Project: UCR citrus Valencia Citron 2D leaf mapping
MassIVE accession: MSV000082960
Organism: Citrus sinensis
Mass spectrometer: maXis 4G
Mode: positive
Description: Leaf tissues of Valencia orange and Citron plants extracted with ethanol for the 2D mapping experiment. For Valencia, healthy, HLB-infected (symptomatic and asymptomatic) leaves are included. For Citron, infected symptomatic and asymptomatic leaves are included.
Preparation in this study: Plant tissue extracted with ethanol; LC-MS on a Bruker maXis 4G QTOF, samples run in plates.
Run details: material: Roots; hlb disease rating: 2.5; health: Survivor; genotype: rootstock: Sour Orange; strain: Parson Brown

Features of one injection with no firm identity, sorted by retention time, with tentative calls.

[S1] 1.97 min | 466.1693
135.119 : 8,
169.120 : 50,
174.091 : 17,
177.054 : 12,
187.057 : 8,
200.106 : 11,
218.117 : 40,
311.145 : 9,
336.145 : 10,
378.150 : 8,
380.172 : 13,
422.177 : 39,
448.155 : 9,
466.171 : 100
Best ion formula, uncertain: C22H28NO10+. Another ion of the same compound would help confirm this.
Peak formulas, by exact mass: 466.171: precursor; 448.155: C22H26NO9+ loss of H2O; 422.177: C21H28NO8+ loss of CO2; 378.150: C19H24NO7+ loss of C3H4O3; 311.145: C16H23O6+; 218.117: C13H16NO2+; 200.106: C13H14NO+; 187.057: C8H11O5+; 177.054: C10H9O3+; 174.091: C11H12NO+; 169.120: C10H17O2+

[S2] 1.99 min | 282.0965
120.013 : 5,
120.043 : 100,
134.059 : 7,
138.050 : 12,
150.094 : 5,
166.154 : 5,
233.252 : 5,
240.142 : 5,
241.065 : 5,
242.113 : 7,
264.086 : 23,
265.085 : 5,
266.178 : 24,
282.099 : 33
Likely formula C13H17NO7 ([M+H-H2O]+, ion C13H16NO6+). This scan alone may not settle the call.
Peak formulas, by exact mass: 264.086: C13H14NO5+ loss of H2O; 134.059: C8H8NO+; 120.043: C7H6NO+
Structure candidates for C13H17NO7 [M+H-H2O]+, most likely first: Nc1ccc(C(=O)OCC2OC(O)C(O)C(O)C2O)cc1 (in silico) 0.12; anthraniloyl-O-glucose, Nc1ccccc1C(=O)OC1OC(CO)C(O)C(O)C1O 0.05; Nc1ccccc1C(=O)OCC1OC(O)C(O)C(O)C1O (in silico) 0.04; Nc1ccc(C(=O)OCC(O)C(O)C(O)C(O)C=O)cc1 (in silico) 0.03; none of these 0.76

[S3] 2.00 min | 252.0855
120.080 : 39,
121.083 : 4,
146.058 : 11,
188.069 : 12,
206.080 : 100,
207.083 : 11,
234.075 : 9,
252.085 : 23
Likely n-carboxyacetyl-d-phenylalanine, O=C(O)CC(=O)NC(Cc1ccccc1)C(=O)O (C12H13NO5, [M+H]+).
Peak formulas, by exact mass: 252.085: precursor; 234.075: C12H12NO4+ loss of H2O; 206.080: C11H12NO3+ loss of CH2O2; 188.069: C11H10NO2+ loss of CH2O2 + H2O; 146.058: C9H8NO+; 120.080: C8H10N+ phenylalanine immonium
Structure candidates for C12H13NO5 [M+H]+, most likely first: n-carboxyacetyl-d-phenylalanine, O=C(O)CC(=O)NC(Cc1ccccc1)C(=O)O 0.74; none of these 0.26

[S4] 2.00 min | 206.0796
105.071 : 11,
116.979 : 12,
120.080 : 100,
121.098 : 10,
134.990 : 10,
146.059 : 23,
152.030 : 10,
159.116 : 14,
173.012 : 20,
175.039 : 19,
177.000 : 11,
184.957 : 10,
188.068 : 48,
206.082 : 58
Tentative formulas, best first: C11H12NO3+ 0.90. The first would be C11H11NO3 as [M+H]+. Under C11H12NO3+: peaks explained: 188.068 C11H10NO2+, 175.039 C10H7O3+, 146.059 C9H8NO+, 120.080 C8H10N+. Mass differences fit H2O to 188.068, C2H4O2 to 146.059, C3H2O3 to 120.080.

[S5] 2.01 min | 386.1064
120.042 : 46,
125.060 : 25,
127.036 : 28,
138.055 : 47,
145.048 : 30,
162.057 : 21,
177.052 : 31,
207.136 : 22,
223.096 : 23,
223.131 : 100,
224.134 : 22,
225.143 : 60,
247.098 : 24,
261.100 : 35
Low-mass fragments fit 125.060 C7H9O2+.

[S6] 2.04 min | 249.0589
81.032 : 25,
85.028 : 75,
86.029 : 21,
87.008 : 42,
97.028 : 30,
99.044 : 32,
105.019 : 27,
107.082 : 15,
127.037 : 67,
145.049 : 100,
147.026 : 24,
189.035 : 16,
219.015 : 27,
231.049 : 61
Best ion formula, uncertain: C9H13O8+. May be an in-source fragment.
Peak formulas, by exact mass: 231.049: C9H11O7+ loss of H2O; 145.049: C6H9O4+; 127.037: C6H7O3+; 105.019: C3H5O4+; 99.044: C5H7O2+; 97.028: C5H5O2+; 87.008: C3H3O3+; 85.028: C4H5O2+; 81.032: C5H5O+

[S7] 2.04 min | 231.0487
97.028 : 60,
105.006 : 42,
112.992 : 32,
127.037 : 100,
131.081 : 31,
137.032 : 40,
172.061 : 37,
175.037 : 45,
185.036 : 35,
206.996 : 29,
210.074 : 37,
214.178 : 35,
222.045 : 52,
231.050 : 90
Best ion formula, uncertain: C9H11O7+. This scan alone may not settle the call.

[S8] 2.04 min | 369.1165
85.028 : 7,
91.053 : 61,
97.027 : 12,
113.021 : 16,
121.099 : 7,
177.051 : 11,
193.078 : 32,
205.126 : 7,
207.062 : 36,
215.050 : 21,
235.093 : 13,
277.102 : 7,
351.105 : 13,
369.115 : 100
Best ion formula, uncertain: C17H21O9+.
Peak formulas, by exact mass: 369.115: precursor; 351.105: C17H19O8+ loss of H2O; 277.102: C15H17O5+ loss of C2H4O4; 235.093: C13H15O4+; 207.062: C11H11O4+; 121.099: C9H13+; 97.027: C5H5O2+; 91.053: C7H7+; 85.028: C4H5O2+

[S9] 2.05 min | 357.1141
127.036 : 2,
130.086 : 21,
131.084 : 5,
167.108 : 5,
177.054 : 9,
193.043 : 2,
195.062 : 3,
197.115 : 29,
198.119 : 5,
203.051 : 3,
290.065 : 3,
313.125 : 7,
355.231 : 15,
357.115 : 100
Likely formula C14H22O9 ([M+Na]+, ion C14H22NaO9+). This scan alone may not settle the call.
Peak formulas, by exact mass: 357.115: precursor; 313.125: C13H22NaO7+ loss of CO2; 203.051: C6H12NaO6+; 197.115: C11H17O3+; 177.054: C10H9O3+; 131.084: C10H11+

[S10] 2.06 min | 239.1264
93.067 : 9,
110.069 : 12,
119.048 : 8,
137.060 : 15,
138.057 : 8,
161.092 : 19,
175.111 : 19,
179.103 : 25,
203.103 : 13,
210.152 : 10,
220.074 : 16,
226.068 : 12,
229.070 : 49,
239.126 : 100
Best ion formula, uncertain: C13H19O4+.

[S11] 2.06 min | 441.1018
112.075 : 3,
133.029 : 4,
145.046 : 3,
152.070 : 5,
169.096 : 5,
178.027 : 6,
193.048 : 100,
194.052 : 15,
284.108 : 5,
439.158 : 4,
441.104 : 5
Likely formula C19H20O12 ([M+H]+, ion C19H21O12+). This scan alone may not settle the call.
Peak formulas, by exact mass: 441.104: precursor; 193.048: C10H9O4+

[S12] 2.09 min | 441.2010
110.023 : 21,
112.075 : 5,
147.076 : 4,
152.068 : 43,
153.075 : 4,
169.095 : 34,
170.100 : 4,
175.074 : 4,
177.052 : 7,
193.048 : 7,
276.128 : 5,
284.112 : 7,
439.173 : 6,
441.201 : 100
Likely formula C24H28N2O6 ([M+H]+, ion C24H29N2O6+). This scan alone may not settle the call.
Peak formulas, by exact mass: 441.201: precursor; 284.112: C13H18NO6+; 193.048: C10H9O4+; 177.052: C10H9O3+; 175.074: C11H11O2+; 169.095: C8H13N2O2+; 153.075: C5H13O5+; 147.076: C5H11N2O3+; 112.075: C6H10NO+; 110.023: C5H4NO2+

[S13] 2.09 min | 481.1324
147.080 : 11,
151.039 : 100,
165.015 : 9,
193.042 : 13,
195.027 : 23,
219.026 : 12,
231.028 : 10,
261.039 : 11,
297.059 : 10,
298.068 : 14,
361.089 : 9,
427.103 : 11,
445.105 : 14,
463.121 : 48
Likely formula C22H24O12 ([M+H]+, ion C22H25O12+). This scan alone may not settle the call.
Peak formulas, by exact mass: 463.121: C22H23O11+ loss of H2O; 445.105: C22H21O10+ loss of 2 H2O; 361.089: C18H17O8+; 297.059: C13H13O8+; 261.039: C13H9O6+; 231.028: C12H7O5+; 219.026: C11H7O5+; 195.027: C9H7O5+; 151.039: C8H7O3+; 147.080: C10H11O+

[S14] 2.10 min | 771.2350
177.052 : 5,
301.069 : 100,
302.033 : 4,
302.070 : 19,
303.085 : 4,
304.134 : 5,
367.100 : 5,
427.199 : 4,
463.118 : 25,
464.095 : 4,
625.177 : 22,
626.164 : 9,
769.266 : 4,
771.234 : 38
Likely formula C34H42O20 ([M+H]+, ion C34H43O20+).
Peak formulas, by exact mass: 771.234: precursor; 625.177: C28H33O16+; 463.118: C22H23O11+; 367.100: C17H19O9+; 303.085: C16H15O6+; 301.069: C16H13O6+; 177.052: C10H9O3+

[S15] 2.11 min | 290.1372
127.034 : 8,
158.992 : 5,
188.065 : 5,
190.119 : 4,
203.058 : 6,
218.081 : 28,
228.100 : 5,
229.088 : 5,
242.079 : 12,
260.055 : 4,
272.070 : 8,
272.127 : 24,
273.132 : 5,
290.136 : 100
Likely formula C16H19NO4 ([M+H]+, ion C16H20NO4+).

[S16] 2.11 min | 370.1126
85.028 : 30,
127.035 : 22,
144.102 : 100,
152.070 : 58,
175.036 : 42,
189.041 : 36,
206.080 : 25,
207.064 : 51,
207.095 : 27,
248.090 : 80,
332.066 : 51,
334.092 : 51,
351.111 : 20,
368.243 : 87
Best ion formula, uncertain: C16H20NO9+. Another ion of the same compound would help confirm this.
Peak formulas, by exact mass: 334.092: C16H16NO7+ loss of 2 H2O; 248.090: C13H14NO4+; 207.064: C11H11O4+; 206.080: C11H12NO3+; 175.036: C10H7O3+; 152.070: C8H10NO2+; 144.102: C7H14NO2+; 85.028: C4H5O2+

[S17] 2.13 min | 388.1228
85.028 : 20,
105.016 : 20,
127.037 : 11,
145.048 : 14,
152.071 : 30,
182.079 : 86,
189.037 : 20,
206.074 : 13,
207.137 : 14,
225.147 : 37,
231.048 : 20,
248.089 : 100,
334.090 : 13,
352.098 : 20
Likely formula C16H21NO10 ([M+H]+, ion C16H22NO10+).
Peak formulas, by exact mass: 352.098: C16H18NO8+ loss of 2 H2O; 334.090: C16H16NO7+ loss of 3 H2O; 248.089: C13H14NO4+; 231.048: C9H11O7+; 225.147: C13H21O3+; 207.137: C13H19O2+; 189.037: C7H9O6+; 182.079: C9H12NO3+; 145.048: C6H9O4+; 127.037: C6H7O3+; 105.016: C3H5O4+; 85.028: C4H5O2+

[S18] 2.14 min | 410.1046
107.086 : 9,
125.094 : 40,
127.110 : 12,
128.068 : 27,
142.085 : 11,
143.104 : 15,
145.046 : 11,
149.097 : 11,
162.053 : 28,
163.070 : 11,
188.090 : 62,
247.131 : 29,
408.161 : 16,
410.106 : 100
Likely formula C18H19NO10 ([M+H]+, ion C18H20NO10+). This scan alone may not settle the call.
Peak formulas, by exact mass: 410.106: precursor; 247.131: C15H19O3+; 188.090: C8H14NO4+; 162.053: C9H8NO2+; 143.104: C8H15O2+; 142.085: C7H12NO2+; 128.068: C6H10NO2+; 127.110: C8H15O+; 125.094: C8H13O+

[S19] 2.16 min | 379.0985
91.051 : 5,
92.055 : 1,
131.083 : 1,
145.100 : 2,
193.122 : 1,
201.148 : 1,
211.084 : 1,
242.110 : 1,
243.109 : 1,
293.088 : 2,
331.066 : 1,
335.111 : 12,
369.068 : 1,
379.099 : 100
Best ion formula, uncertain: C16H20NaO9+. Another ion of the same compound would help confirm this.

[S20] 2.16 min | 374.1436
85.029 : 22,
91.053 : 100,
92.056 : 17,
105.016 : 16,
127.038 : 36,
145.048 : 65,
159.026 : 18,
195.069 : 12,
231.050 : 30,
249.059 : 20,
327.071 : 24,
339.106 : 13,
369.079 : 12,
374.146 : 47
Likely formula C16H20O9 ([M+NH4]+, ion C16H24NO9+). This scan alone may not settle the call.
Peak formulas, by exact mass: 339.106: C16H19O8+ loss of H2O + NH3; 249.059: C9H13O8+; 231.050: C9H11O7+; 159.026: C6H7O5+; 145.048: C6H9O4+; 127.038: C6H7O3+; 105.016: C3H5O4+; 91.053: C7H7+; 85.029: C4H5O2+
Structure candidates for C16H20O9 [M+NH4]+, most likely first: O=C(O)CC(=O)OCC1OC(OCc2ccccc2)C(O)C(O)C1O 0.19; Cc1ccc(OC2OC(COC(=O)CC(=O)O)C(O)C(O)C2O)cc1 (in silico) 0.03; none of these 0.78

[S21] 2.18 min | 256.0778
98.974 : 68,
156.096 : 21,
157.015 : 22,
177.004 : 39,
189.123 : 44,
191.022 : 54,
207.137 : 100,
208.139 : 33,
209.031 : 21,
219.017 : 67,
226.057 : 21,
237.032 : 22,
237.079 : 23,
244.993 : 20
Not annotated.

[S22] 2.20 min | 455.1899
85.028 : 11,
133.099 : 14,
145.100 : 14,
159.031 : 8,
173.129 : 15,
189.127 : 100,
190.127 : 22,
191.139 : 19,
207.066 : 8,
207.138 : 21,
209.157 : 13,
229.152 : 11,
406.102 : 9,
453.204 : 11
Best ion formula, uncertain: C22H31O10+.
Peak formulas, by exact mass: 189.127: C13H17O+; 145.100: C11H13+; 133.099: C10H13+; 85.028: C4H5O2+

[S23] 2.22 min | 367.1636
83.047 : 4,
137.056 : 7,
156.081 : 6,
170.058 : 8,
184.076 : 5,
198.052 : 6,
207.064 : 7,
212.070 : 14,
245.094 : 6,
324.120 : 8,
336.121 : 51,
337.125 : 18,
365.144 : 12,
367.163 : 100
Best ion formula, uncertain: C21H23N2O4+.
Peak formulas, by exact mass: 367.163: precursor; 336.121: C20H18NO4+ loss of CH5N; 324.120: C19H18NO4+ loss of C2H5N; 245.094: C18H13O+; 212.070: C13H10NO2+; 207.064: C11H11O4+; 198.052: C12H8NO2+; 170.058: C11H8NO+

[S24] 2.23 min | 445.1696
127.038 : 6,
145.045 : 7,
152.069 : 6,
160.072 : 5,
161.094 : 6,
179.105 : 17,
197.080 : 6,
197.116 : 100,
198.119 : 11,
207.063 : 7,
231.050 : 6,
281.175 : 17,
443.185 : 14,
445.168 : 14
Likely formula C20H28O11 ([M+H]+, ion C20H29O11+).
Peak formulas, by exact mass: 445.168: precursor; 281.175: C16H25O4+; 231.050: C9H11O7+; 207.063: C11H11O4+; 197.116: C11H17O3+; 197.080: C10H13O4+; 179.105: C11H15O2+; 161.094: C11H13O+; 127.038: C6H7O3+

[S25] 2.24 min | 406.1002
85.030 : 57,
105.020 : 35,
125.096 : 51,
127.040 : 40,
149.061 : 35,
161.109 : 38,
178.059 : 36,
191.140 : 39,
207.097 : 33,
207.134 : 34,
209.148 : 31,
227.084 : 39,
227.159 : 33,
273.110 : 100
Unassigned.

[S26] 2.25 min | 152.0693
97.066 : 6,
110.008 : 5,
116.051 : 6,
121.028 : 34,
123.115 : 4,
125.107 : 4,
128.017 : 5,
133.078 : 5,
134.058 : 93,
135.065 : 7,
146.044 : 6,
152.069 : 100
Likely formula C8H9NO2 ([M+H]+, ion C8H10NO2+). This scan alone may not settle the call.
Peak formulas, by exact mass: 152.069: precursor; 134.058: C8H8NO+ loss of H2O; 121.028: C7H5O2+ loss of CH5N
Structure candidates for C8H9NO2 [M+H]+, most likely first: N-Methylanthranilic Acid, CNc1ccccc1C(=O)O 0.14; 2-Amino-3-methylbenzoic acid, Cc1cccc(C(=O)O)c1N 0.06; none of these 0.80

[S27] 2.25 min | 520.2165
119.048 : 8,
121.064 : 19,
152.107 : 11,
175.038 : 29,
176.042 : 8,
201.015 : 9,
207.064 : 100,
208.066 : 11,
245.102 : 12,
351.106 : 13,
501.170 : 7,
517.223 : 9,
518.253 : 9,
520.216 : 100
Likely formula C26H33NO10 ([M+H]+, ion C26H34NO10+). This scan alone may not settle the call.
Peak formulas, by exact mass: 520.216: precursor; 351.106: C17H19O8+; 207.064: C11H11O4+; 175.038: C10H7O3+; 152.107: C9H14NO+; 121.064: C8H9O+; 119.048: C8H7O+
Structure candidates for C26H33NO10 [M+H]+, most likely first: CNCCc1ccc(OC2OC(COC(=O)C=Cc3cc(OC)c(O)c(OC)c3)C(O)C(O)C2O)cc1 (in silico) 0.19; none of these 0.81

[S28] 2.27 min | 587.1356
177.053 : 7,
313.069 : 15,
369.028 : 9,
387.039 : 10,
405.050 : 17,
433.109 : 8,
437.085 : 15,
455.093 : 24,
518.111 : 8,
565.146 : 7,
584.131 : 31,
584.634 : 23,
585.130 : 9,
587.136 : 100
Likely formula C26H28O14 ([M+Na]+, ion C26H28NaO14+).

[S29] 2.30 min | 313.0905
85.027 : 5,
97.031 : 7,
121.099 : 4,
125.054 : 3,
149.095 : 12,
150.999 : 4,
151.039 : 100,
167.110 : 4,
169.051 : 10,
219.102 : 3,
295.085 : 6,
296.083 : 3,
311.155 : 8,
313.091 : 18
Best ion formula, uncertain: C14H17O8+.
Peak formulas, by exact mass: 313.091: precursor; 151.039: C8H7O3+; 149.095: C10H13O+; 85.027: C4H5O2+
